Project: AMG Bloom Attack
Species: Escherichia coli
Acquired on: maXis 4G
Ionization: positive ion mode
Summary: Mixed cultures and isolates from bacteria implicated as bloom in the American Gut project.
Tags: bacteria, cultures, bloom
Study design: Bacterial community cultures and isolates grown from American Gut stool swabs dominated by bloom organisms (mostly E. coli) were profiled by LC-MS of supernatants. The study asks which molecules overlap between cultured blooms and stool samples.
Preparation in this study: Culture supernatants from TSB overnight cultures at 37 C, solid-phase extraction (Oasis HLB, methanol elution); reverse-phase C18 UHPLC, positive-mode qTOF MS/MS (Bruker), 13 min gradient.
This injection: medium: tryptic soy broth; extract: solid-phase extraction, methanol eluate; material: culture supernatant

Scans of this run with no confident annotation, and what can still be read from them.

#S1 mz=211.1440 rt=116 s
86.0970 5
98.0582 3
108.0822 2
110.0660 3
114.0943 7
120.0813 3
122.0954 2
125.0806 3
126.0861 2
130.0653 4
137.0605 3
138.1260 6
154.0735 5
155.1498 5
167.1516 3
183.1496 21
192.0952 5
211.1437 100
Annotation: [M+H]+ of C11H18N2O2; a weak lead is Cyclo(proline-leucine), CC(C)CC1NC(=O)C2CCCN2C1=O or something close to it. Class: Carboxylic acids and derivatives.
Peaks: 211.1437: C11H19N2O2+ (precursor) | 183.1496: C10H19N2O+ | 138.1260: C9H16N+ | 137.0605: C8H9O2+ | 130.0653: C9H8N+ | 122.0954: C8H12N+ | 120.0813: C8H10N+ | 98.0582: C5H8NO+ | 86.0970: C5H12N+
Structure candidates for C11H18N2O2 [M+H]+, most likely first: 0.57 Cyclo(proline-leucine), CC(C)CC1NC(=O)C2CCCN2C1=O | 0.04 CCCCC1NC(=O)C2CCCN2C1=O | 0.39 something else

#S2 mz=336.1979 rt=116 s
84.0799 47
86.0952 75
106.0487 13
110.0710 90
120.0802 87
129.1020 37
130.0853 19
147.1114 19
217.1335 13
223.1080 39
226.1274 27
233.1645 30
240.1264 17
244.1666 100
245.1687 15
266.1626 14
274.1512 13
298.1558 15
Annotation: Low-mass fragments fit 147.1114 C6H15N2O2+, 106.0487 C3H8NO3+, 86.0952 C5H12N+, 84.0799 C5H10N+. Commonly read as 86.0952 (leucine or isoleucine immonium), 84.0799 (lysine or pipecolate immonium), though other structures fit. No formula scored well. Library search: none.

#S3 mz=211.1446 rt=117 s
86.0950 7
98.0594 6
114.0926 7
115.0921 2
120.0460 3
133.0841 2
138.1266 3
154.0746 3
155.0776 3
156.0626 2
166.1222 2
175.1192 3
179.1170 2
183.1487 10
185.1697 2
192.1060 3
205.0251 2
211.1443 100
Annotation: [M+H]+ of C11H18N2O2; a weak lead is Cyclo(proline-leucine), CC(C)CC1NC(=O)C2CCCN2C1=O or something close to it. Class: Carboxylic acids and derivatives.
Peaks: 211.1443: C11H19N2O2+ (precursor) | 183.1487: C10H19N2O+ | 179.1170: C10H15N2O+ | 166.1222: C10H16NO+ | 138.1266: C9H16N+ | 114.0926: C6H12NO+ | 98.0594: C5H8NO+ | 86.0950: C5H12N+
Structure candidates for C11H18N2O2 [M+H]+, most likely first: 0.57 Cyclo(proline-leucine), CC(C)CC1NC(=O)C2CCCN2C1=O | 0.43 something else

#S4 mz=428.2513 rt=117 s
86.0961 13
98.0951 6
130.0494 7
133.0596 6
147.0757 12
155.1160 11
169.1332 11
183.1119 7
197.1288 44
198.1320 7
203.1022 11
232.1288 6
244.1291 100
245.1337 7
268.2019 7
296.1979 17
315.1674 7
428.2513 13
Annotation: Likely formula C19H33N5O6 ([M+H]+, ion C19H34N5O6+).
Peaks: 428.2513: C19H34N5O6+ (precursor) | 296.1979: C15H26N3O3+ | 268.2019: C14H26N3O2+ | 244.1291: C10H18N3O4+ | 232.1288: C9H18N3O4+ | 203.1022: C8H15N2O4+ | 197.1288: C10H17N2O2+ | 183.1119: C9H15N2O2+ | 169.1332: C9H17N2O+ | 147.0757: C5H11N2O3+ | 133.0596: C4H9N2O3+ | 130.0494: C5H8NO3+ | 98.0951: C6H12N+ | 86.0961: C5H12N+

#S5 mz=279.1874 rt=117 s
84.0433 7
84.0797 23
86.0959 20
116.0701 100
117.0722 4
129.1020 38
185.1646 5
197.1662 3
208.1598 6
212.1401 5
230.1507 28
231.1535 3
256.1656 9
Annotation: Low-mass fragments fit 86.0959 C5H12N+, 84.0797 C5H10N+. Commonly read as 86.0959 (leucine or isoleucine immonium), 84.0797 (lysine or pipecolate immonium), though other structures fit. No formula scored well. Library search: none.

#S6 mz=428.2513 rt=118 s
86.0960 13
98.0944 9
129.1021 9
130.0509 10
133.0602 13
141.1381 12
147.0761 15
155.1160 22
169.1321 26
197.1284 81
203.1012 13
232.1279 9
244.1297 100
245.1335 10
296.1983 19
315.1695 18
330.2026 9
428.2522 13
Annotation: Likely formula C19H33N5O6 ([M+H]+, ion C19H34N5O6+).
Peaks: 330.2026: C15H28N3O5+ | 315.1695: C18H23N2O3+ | 244.1297: C10H18N3O4+ | 232.1279: C9H18N3O4+ | 203.1012: C8H15N2O4+ | 197.1284: C10H17N2O2+ | 169.1321: C9H17N2O+ | 147.0761: C5H11N2O3+ | 141.1381: C8H17N2+ | 133.0602: C4H9N2O3+ | 130.0509: C5H8NO3+ | 129.1021: C6H13N2O+ | 86.0960: C5H12N+

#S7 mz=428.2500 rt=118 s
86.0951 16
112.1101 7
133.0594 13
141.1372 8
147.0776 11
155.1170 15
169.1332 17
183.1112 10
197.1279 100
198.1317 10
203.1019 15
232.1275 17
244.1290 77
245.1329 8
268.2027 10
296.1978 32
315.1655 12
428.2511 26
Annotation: Likely formula C19H33N5O6 ([M+H]+, ion C19H34N5O6+).
Peaks: 428.2511: C19H34N5O6+ (precursor) | 315.1655: C13H23N4O5+ | 296.1978: C15H26N3O3+ | 268.2027: C14H26N3O2+ | 244.1290: C10H18N3O4+ | 232.1275: C9H18N3O4+ | 203.1019: C8H15N2O4+ | 197.1279: C10H17N2O2+ | 169.1332: C9H17N2O+ | 155.1170: C8H15N2O+ | 147.0776: C5H11N2O3+ | 141.1372: C8H17N2+ | 133.0594: C4H9N2O3+ | 112.1101: C7H14N+ | 86.0951: C5H12N+

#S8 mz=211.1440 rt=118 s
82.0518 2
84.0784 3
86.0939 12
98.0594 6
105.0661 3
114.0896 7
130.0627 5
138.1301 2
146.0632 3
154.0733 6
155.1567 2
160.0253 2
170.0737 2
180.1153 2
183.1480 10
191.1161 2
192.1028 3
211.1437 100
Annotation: Best ion formula, uncertain: C11H19N2O2+.

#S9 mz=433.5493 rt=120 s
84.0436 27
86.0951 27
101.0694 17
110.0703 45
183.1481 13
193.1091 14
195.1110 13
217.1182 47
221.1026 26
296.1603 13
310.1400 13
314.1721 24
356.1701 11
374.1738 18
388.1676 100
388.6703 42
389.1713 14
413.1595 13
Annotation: Low-mass fragments fit 101.0694 C4H9N2O+, 86.0951 C5H12N+. Commonly read as 86.0951 (leucine or isoleucine immonium), though other structures fit. No formula scored well. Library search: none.

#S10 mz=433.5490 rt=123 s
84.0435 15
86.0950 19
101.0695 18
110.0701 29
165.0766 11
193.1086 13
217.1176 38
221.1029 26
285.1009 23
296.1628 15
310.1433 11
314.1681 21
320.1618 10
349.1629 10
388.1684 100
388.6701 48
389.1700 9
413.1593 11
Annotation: Low-mass fragments fit 101.0695 C4H9N2O+, 86.0950 C5H12N+. Commonly read as 86.0950 (leucine or isoleucine immonium), though other structures fit. No formula scored well. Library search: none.

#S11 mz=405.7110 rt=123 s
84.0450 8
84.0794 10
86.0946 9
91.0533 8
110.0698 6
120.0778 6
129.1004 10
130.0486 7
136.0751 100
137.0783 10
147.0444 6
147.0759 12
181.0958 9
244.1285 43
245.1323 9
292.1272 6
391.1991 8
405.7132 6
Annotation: Low-mass fragments fit 86.0946 C5H12N+, 84.0794 C5H10N+, 84.0450 C4H6NO+. No formula scored well. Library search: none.

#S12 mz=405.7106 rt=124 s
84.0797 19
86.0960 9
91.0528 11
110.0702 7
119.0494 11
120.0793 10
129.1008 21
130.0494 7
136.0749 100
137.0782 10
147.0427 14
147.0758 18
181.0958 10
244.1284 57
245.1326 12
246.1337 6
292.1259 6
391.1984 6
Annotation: Low-mass fragments fit 86.0960 C5H12N+, 84.0797 C5H10N+. Commonly read as 84.0797 (lysine or pipecolate immonium), though other structures fit. No formula scored well. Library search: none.

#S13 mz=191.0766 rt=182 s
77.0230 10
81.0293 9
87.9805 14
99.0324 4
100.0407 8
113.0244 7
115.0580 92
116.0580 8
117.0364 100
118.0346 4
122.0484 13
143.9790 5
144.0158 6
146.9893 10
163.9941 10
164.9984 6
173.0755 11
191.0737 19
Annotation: No formula scored well. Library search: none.

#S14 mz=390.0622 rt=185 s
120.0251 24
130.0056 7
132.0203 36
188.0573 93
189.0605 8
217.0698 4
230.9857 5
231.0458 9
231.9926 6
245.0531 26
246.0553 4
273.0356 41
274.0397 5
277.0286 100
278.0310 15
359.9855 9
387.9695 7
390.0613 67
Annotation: Ranked ion formulas (unconfirmed): C16H17NNaO7S+, score 0.17. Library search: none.

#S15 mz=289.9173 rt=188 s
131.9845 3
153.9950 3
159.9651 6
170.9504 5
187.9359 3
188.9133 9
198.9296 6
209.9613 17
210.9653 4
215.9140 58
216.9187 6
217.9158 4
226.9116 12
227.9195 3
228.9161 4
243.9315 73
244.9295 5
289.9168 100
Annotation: Reads as inorganic or metal-containing ion.

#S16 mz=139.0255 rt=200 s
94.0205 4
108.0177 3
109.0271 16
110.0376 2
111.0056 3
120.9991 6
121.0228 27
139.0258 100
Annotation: Best ion formula, uncertain: C4H3N4O2+.

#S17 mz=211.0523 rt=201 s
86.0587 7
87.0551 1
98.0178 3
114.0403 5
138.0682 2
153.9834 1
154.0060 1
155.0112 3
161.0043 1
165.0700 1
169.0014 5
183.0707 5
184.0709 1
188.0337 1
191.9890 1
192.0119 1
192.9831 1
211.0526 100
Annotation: Low-mass fragments fit 87.0551 C3H7N2O+, 86.0587 C4H8NO+. No formula scored well. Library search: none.

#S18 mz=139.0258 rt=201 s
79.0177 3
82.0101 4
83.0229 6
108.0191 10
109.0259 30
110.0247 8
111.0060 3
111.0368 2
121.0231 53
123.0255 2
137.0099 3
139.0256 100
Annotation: Best ion formula, uncertain: C4H3N4O2+. This scan alone may not settle the call.

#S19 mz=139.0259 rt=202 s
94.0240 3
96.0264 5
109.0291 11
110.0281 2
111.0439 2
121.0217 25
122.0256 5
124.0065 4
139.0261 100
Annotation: Best ion formula, uncertain: C4H3N4O2+. This scan alone may not settle the call.

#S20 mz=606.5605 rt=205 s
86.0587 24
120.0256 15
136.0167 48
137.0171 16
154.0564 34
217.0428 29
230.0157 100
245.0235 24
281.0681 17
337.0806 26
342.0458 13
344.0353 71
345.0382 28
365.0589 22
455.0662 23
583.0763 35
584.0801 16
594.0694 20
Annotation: Low-mass fragments fit 86.0587 C4H8NO+. No formula scored well. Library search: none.

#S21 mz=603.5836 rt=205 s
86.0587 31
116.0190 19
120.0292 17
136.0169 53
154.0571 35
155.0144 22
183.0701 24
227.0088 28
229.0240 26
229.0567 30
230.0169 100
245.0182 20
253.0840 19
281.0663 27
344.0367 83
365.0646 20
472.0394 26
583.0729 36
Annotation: Low-mass fragments fit 86.0587 C4H8NO+. No formula scored well. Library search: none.

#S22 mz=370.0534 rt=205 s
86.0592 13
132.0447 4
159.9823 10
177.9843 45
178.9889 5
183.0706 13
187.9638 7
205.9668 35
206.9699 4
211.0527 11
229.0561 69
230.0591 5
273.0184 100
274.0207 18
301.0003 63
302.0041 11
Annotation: Likely iron adduct ion: FeC15H22O5S+.

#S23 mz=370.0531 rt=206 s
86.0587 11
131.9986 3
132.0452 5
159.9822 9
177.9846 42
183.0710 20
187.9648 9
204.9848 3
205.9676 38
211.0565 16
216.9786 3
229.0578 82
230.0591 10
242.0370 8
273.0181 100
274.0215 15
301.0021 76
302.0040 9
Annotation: Likely iron adduct ion: FeC15H22O5S+.

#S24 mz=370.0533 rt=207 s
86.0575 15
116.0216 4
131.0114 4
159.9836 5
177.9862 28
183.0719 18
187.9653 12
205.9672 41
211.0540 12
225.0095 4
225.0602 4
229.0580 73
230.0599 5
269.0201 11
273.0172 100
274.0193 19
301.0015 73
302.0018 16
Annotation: Likely iron adduct ion: FeC15H22O5S+.

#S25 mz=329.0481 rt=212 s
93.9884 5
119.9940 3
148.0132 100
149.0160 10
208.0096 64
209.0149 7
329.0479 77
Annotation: No formula scored well. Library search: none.
